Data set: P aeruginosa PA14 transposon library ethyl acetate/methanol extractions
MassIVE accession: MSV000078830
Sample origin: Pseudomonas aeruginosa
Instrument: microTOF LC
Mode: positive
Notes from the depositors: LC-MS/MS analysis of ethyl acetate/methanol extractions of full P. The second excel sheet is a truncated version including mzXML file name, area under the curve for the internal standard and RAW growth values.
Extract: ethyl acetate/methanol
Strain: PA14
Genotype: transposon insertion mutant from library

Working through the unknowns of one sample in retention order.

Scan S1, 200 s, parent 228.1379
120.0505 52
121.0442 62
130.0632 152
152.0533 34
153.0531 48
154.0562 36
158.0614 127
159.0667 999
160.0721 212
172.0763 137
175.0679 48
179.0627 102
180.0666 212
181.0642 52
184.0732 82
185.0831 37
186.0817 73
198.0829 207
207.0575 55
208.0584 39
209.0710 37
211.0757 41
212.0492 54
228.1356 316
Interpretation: Tentative composition C15H18NO+. Confidence 0.73.
Candidates for C15H17NO [M+H]+, with the chance of each: CCC=CCCc1cc(=O)c2ccccc2[nH]1 (in silico) (0.11); 2-[(E)-3-methylpent-2-enyl]-1H-quinolin-4-one, CCC(C)=CCc1cc(=O)c2ccccc2[nH]1 (0.09); other (0.80)
Peaks: m/z 130.0632 C9H8N+ loss of C6H10O; m/z 158.0614 C10H8NO+ loss of C5H10; m/z 172.0763 C11H10NO+ loss of C4H8; m/z 228.1356 C15H18NO+ precursor

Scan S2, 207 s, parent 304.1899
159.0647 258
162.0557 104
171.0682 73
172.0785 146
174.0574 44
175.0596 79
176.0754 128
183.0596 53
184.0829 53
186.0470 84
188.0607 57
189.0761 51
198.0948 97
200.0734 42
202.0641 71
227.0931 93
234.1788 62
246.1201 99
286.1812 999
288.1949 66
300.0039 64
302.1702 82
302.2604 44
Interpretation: Tentative composition C18H26NO3+. This scan alone may not settle the call. Confidence 0.67.
Peaks: m/z 162.0557 C9H8NO2+; m/z 286.1812 C18H24NO2+ loss of H2O

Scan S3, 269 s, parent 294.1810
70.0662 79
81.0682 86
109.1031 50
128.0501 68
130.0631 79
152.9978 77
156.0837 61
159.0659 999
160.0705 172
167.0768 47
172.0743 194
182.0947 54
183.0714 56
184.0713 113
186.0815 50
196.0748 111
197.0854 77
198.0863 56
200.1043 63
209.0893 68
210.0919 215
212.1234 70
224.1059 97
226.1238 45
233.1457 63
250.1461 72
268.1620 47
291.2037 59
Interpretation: Tentatively 2-Nonylquinolin-4(1h)-One, CCCCCCCCCc1cc(=O)c2ccccc2[nH]1 (C18H25NO, [M+Na]+). This scan alone may not settle the call. Confidence 0.51.
Candidates for C18H25NO [M+Na]+, with the chance of each: 2-Nonylquinolin-4(1h)-One, CCCCCCCCCc1cc(=O)c2ccccc2[nH]1 (0.51); other (0.49)
Peaks: m/z 70.0662 C4H8N+; m/z 109.1031 C8H13+; m/z 128.0501 C9H6N+; m/z 130.0631 C7H9NNa+; m/z 184.0713 C10H11NNaO+; m/z 196.0748 C11H11NNaO+ loss of C7H14; m/z 200.1043 C11H15NNaO+ loss of C7H10; m/z 224.1059 C13H15NNaO+ loss of C5H10

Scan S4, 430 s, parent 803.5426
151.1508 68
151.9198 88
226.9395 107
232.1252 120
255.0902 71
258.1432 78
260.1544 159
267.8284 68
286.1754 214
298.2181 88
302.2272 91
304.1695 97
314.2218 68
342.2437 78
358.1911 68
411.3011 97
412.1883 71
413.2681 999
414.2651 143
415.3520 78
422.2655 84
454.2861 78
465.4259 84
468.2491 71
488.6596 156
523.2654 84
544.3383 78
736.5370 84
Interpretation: The ion is C48H76NaO8+. This scan alone may not settle the call. Confidence 0.91.
Peaks: m/z 415.3520 C26H48NaO2+

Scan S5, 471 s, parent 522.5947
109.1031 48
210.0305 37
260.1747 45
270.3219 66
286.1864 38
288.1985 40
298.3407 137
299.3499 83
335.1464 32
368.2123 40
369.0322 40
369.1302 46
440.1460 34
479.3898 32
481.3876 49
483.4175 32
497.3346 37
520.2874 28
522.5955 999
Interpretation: Tentative composition C36H76N+. This scan alone may not settle the call.
